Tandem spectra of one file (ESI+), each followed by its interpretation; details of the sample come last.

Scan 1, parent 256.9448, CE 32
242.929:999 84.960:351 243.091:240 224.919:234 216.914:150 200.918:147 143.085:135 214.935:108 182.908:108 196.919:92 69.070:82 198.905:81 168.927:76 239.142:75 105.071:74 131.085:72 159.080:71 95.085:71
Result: Likely inorganic or metal-containing ion. (p = 0.80) The spectrum may be mixed. Eluted at 11.1 min.

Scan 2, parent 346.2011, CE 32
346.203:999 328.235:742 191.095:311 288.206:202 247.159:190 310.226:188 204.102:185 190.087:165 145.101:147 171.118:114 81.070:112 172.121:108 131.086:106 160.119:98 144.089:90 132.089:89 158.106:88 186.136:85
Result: Ion formula C20H28NO4+; adduct and structure open. This scan alone may not settle the call. The spectrum may be mixed. Eluted at 11.1 min.

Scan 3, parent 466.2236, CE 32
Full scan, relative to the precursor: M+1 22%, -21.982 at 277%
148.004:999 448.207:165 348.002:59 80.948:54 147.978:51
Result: Best ion formula, uncertain: C22H37NNaO6S+. (p = 0.87). Eluted at 11.1 min.
Peak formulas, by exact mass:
- 148.004 = C2H7NNaO3S+

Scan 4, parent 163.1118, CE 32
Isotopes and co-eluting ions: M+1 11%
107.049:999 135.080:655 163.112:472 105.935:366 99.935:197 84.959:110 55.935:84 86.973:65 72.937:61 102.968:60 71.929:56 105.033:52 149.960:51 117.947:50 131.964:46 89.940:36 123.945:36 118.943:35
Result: Likely inorganic or metal-containing ion. (p = 0.80). Eluted at 11.1 min.

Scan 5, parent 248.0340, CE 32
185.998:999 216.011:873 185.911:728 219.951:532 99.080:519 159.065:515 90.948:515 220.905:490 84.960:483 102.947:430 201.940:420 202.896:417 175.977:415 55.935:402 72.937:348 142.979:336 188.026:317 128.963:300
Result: Likely inorganic or metal-containing ion. (p = 0.80). Eluted at 11.1 min.

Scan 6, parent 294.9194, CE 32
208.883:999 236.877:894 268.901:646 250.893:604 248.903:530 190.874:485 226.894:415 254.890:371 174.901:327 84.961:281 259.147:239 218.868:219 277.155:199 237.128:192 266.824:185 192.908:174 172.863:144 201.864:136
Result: Likely inorganic or metal-containing ion. (p = 0.80) The spectrum may be mixed. Eluted at 11.1 min.

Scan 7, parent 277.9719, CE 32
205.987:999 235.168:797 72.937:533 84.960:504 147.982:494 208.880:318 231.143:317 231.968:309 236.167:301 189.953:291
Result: Likely inorganic or metal-containing ion. (p = 0.80). Eluted at 11.1 min.

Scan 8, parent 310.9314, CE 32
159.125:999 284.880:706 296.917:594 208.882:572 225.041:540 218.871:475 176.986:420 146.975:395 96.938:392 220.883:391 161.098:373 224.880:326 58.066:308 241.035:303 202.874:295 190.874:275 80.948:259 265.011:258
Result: Likely inorganic or metal-containing ion. (p = 0.80) The spectrum may be mixed. Eluted at 11.1 min.

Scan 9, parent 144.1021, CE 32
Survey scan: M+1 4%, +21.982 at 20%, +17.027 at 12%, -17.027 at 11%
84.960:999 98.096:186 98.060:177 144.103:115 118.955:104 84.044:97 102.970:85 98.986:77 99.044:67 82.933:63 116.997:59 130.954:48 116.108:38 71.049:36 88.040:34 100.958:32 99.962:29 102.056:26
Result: Ion formula C7H14NO2+; adduct and structure open. Some main peaks are unassigned, so the spectrum may be mixed. Eluted at 11.1 min.

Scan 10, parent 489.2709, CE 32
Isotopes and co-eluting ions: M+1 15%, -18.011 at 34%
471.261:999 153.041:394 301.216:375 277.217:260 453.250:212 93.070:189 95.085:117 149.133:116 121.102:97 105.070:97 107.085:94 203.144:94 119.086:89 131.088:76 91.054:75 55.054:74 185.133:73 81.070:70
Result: Ion C25H37N4O6+, likely [M+H]+ of C25H36N4O6; structure open. (p = 0.76). Eluted at 11.1 min.
Peak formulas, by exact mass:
- 55.054 = C4H7+
- 81.070 = C6H9+
- 91.054 = C7H7+
- 93.070 = C7H9+
- 95.085 = C7H11+
- 105.070 = C8H9+
- 107.085 = C8H11+
- 119.086 = C9H11+
- 121.102 = C9H13+
- 149.133 = C11H17+
- 153.041 = C5H5N4O2+
- 185.133 = C14H17+
- 203.144 = C14H19O+
- 277.217 = C18H29O2+
- 301.216 = C20H29O2+
- 453.250 = C25H33N4O4+
- 471.261 = C25H35N4O5+

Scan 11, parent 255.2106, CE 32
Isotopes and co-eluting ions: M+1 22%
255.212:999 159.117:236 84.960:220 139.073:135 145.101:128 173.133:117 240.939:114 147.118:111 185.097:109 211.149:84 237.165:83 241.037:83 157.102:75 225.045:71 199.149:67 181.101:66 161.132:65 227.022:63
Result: Best ion formula, uncertain: C19H27+. Another ion of the same compound would help confirm this. Eluted at 11.1 min.

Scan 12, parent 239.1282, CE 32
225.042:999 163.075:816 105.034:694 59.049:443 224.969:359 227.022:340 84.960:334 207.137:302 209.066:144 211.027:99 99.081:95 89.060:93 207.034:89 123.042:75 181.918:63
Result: Best ion formula, uncertain: C13H19O4+. The call may need more than this one scan. The spectrum may be mixed. Eluted at 11.1 min.

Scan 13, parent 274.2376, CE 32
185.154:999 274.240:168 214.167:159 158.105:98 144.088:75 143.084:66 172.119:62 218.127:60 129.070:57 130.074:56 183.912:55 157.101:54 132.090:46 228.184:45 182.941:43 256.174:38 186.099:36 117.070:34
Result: Ion C15H32NO3+, likely [M]+ of C15H32NO3; structure open. This scan alone may not settle the call. (p = 0.76) The spectrum may be mixed. Eluted at 11.1 min.
Peak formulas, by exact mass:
- 185.154 = C11H21O2+
- 274.240 = C15H32NO3+ precursor
Ranked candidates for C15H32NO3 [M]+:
- 10% CCCCCCCCC(=O)OCC[N+](C)(C)CCO (in silico)
- 90% not listed

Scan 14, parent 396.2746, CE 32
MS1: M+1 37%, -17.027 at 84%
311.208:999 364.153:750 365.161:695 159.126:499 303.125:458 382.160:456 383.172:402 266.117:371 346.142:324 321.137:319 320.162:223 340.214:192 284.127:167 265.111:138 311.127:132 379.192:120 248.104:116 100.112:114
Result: Best ion formula, uncertain: C22H38NO5+. Another ion of the same compound would help confirm this. Some main peaks are unassigned, so the spectrum may be mixed. Eluted at 11.1 min.

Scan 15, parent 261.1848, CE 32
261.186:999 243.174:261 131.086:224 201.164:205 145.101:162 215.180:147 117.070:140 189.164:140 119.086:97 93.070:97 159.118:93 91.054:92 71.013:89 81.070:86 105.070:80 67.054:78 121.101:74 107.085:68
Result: A weak lead: FA 17:4;O, C17H26O3, [M+H-H2O]+. (p = 0.51) The spectrum may be mixed. Eluted at 11.2 min.
Peak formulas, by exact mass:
- 67.054 = C5H7+
- 71.013 = C3H3O2+
- 81.070 = C6H9+
- 91.054 = C7H7+
- 93.070 = C7H9+
- 105.070 = C8H9+
- 107.085 = C8H11+
- 117.070 = C9H9+
- 119.086 = C9H11+
- 121.101 = C9H13+
- 131.086 = C10H11+
- 145.101 = C11H13+
- 159.118 = C12H15+
- 189.164 = C14H21+
- 201.164 = C15H21+
- 215.180 = C16H23+
- 243.174 = C17H23O+
- 261.186 = C17H25O2+ precursor

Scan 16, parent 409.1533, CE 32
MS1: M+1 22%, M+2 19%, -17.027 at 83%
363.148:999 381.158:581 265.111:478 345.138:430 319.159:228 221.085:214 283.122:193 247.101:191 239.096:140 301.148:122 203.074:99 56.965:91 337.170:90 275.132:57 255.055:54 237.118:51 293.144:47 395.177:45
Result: Losses from the precursor: CO to 381.158, CH2O2 to 363.148, CH2O2 + H2O to 345.138, C6H10O5 to 247.101. Tentative formulas, best first: C18H25N4O5S+ 0.12. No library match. Eluted at 11.2 min.

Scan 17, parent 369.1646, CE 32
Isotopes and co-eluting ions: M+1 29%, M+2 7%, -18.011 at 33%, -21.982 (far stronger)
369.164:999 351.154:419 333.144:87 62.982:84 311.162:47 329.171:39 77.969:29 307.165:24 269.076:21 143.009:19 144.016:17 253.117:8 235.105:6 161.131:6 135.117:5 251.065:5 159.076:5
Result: Losses from the precursor: H2O to 351.154, 2 H2O to 333.144. Formula: undetermined. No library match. Eluted at 11.2 min.

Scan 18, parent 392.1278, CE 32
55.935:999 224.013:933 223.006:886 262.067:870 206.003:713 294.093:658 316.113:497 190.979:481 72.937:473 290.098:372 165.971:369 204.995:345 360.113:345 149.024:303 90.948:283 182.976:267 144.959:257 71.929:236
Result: Formula: undetermined. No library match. The spectrum may be mixed. Eluted at 11.2 min.

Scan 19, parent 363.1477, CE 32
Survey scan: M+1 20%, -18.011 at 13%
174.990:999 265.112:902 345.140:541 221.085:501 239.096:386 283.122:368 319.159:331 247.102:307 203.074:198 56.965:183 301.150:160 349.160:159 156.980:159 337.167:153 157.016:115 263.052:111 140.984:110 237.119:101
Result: Likely calcium adduct ion: CaC15H30NO4Cl+. (p = 0.68). Eluted at 11.2 min.

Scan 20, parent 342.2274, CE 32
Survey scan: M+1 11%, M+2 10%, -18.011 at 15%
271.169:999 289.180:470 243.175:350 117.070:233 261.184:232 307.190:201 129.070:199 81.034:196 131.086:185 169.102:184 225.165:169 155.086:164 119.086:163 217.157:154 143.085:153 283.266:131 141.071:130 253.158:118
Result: [M+NH4]+ of C18H28O5; a weak lead is 2,3-dinor-prostaglandin E2, CCCCCC(O)C=CC1C(O)CC(=O)C1CC=CCC(=O)O or something close to it. (p = 0.50). Eluted at 11.2 min.
Peak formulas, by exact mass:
- 81.034 = C5H5O+
- 117.070 = C9H9+
- 119.086 = C9H11+
- 129.070 = C10H9+
- 131.086 = C10H11+
- 143.085 = C11H11+
- 155.086 = C12H11+
- 169.102 = C13H13+
- 225.165 = C17H21+
- 243.175 = C17H23O+
- 253.158 = C18H21O+
- 261.184 = C17H25O2+
- 271.169 = C18H23O2+
- 289.180 = C18H25O3+
- 307.190 = C18H27O4+
Ranked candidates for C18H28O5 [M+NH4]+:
- 24% 2,3-dinor-prostaglandin E2, CCCCCC(O)C=CC1C(O)CC(=O)C1CC=CCC(=O)O
- 76% not listed

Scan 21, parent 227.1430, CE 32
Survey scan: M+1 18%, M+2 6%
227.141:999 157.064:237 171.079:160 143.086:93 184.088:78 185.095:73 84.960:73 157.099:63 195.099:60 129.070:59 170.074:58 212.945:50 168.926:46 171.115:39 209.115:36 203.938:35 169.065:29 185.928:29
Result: Losses from the precursor: C4H8 to 171.079. Small ions: 143.086 C11H11+, 129.070 C10H9+. Formula: undetermined. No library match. Eluted at 11.2 min.

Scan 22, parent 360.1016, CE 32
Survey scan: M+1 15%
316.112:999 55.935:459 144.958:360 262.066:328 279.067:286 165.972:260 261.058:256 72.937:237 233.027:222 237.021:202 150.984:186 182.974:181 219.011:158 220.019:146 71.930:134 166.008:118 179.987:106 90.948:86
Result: Likely iron adduct ion: FeC18H24O4+. (p = 0.90). Eluted at 11.2 min.

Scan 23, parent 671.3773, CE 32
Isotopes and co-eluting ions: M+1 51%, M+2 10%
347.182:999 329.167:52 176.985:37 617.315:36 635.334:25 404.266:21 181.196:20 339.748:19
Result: Best ion formula, uncertain: C36H56NaO10+. (p = 0.60). Eluted at 11.2 min.
Peak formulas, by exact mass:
- 347.182 = C18H28NaO5+

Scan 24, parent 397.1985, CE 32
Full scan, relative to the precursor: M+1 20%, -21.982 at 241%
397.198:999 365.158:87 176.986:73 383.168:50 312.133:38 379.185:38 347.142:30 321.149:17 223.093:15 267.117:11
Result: Ion C22H30NaO5+, likely [M+Na]+ of C22H30O5; structure open. Eluted at 11.2 min.

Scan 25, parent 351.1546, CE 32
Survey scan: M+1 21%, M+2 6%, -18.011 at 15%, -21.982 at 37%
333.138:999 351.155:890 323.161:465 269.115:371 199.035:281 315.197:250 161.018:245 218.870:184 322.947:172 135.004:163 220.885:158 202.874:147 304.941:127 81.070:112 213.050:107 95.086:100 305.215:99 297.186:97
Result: Losses from the precursor: CO to 323.161. Small ions: 95.086 C7H11+, 81.070 C6H9+. Formula: undetermined. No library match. Eluted at 11.2 min.

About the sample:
Acquired on: Thermo Q Exactive HF-X Orbitrap
Sample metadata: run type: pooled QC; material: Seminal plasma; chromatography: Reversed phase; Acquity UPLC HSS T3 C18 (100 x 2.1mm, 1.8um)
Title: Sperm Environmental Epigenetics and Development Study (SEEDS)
